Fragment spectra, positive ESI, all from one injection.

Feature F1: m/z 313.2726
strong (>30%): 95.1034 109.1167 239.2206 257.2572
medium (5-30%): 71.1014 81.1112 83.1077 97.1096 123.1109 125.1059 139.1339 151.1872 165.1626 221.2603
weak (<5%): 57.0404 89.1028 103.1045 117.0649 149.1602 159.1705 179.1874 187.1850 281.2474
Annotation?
Ion formula probably C19H37O3+. This scan alone may not settle the call. Some main peaks are unassigned, so the spectrum may be mixed. RT = 1387 s

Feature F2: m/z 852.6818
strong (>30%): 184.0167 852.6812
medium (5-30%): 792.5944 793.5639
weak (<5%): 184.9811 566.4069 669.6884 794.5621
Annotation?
C50H95NO7P+; most likely C50H94NO7P as [M+H]+. No structure assigned. Class: Glycerophospholipids. This scan alone may not settle the call. RT = 1424 s

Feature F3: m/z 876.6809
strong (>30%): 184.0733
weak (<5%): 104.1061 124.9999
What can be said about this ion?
Likely the lipid PC O-44:6 (C52H94NO7P, [M+H]+). RT = 1411 s

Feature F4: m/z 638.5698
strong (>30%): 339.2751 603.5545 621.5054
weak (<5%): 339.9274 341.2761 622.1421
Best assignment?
Ion formula probably C39H76NO5+. RT = 1388 s

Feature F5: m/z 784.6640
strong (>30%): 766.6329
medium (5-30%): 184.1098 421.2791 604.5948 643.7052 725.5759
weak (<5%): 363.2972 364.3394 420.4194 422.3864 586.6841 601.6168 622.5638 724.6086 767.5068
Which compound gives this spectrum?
Ion formula probably C46H90NO8+. RT = 1402 s

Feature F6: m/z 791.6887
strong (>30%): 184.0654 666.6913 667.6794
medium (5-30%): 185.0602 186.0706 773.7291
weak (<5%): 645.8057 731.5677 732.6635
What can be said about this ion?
Ion formula probably C45H94N2O6P+. What was isolated is the M+2 isotope of that ion. RT = 1408 s

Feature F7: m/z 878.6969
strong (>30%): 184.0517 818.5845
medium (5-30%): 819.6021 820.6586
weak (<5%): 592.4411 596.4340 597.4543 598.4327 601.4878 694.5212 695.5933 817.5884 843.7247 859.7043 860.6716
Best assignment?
A weak lead: PC 44:3, C52H98NO8P, [M+H-H2O]+. RT = 1431 s

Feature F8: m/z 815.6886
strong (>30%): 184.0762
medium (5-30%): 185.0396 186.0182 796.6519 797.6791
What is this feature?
Losses from the precursor: H2O to 797.6791. A weak lead: SM 42:2;O2, C47H93N2O6P, [M+H]+. What was isolated is the M+2 isotope of that ion. RT = 1394 s

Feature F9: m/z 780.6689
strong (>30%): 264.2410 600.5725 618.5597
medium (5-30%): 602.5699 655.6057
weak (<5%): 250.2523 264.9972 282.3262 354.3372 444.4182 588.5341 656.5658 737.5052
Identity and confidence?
C47H90NO7+; most likely C47H91NO8 as [M+H-H2O]+. No structure assigned. This scan alone may not settle the call. RT = 1432 s

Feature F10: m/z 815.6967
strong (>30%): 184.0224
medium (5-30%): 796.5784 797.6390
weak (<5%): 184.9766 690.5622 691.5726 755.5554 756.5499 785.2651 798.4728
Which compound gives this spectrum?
Ion formula probably C47H96N2O6P+. RT = 1417 s

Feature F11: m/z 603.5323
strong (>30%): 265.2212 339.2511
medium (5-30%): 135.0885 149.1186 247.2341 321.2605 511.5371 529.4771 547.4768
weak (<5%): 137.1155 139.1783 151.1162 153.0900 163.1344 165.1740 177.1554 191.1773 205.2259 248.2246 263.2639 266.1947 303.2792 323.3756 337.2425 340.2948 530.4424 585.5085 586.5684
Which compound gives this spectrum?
Composition C39H71O4+; not identified further. This scan alone may not settle the call. RT = 1390 s

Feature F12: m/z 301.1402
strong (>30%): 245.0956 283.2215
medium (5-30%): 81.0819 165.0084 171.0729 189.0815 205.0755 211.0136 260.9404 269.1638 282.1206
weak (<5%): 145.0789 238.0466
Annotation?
Ion formula probably C16H22NaO4+. This scan alone may not settle the call. RT = 1408 s

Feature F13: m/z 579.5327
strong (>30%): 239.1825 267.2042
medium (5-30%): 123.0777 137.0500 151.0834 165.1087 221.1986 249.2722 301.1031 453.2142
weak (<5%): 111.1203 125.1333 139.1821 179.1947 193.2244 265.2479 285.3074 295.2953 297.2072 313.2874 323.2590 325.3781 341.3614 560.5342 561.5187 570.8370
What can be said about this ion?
Composition C37H71O4+; not identified further. This scan alone may not settle the call. RT = 1444 s

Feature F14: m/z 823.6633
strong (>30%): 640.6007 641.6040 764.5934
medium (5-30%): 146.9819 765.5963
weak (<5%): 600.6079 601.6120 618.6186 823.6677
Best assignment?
Losses from the precursor: C3H9N to 764.5934. C46H93N2NaO6P+; most likely C46H93N2O6P as [M+Na]+. No structure assigned. RT = 1413 s

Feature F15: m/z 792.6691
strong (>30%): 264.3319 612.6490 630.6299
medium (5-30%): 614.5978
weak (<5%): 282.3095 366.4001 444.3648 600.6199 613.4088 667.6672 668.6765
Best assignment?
Composition C48H90NO7+; not identified further. This scan alone may not settle the call. RT = 1398 s

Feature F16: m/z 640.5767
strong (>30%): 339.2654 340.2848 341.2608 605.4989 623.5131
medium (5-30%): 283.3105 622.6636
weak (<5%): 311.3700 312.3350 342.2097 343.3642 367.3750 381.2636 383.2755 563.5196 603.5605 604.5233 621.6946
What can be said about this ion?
Ion formula probably C39H76NO5+. What was isolated is the M+2 isotope of that ion. RT = 1392 s

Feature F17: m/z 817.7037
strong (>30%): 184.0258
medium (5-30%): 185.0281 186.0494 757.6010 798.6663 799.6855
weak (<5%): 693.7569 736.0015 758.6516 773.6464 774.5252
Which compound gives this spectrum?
Ion formula probably C47H96N2O6P+. What was isolated is the M+2 isotope of that ion. RT = 1402 s

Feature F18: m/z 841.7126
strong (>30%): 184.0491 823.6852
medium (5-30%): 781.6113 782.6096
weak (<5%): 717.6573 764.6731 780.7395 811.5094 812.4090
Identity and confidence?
[M+H]+ of SM 44:2;O2, C49H97N2O6P. This scan alone may not settle the call. RT = 1437 s

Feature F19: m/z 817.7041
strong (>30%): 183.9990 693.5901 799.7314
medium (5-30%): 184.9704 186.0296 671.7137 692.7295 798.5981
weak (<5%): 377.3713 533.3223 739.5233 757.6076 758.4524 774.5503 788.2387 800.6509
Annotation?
Ion formula probably C47H96N2O6P+. What was isolated is the M+2 isotope of that ion. RT = 1435 s

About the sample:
Organism: Homo sapiens
Study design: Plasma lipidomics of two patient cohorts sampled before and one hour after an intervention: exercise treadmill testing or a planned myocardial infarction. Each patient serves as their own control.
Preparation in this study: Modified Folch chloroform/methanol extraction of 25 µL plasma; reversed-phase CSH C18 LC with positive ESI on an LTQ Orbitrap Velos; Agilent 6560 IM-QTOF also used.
Extract: modified Folch chloroform/methanol
Method: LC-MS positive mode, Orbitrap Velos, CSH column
Material: plasma
Data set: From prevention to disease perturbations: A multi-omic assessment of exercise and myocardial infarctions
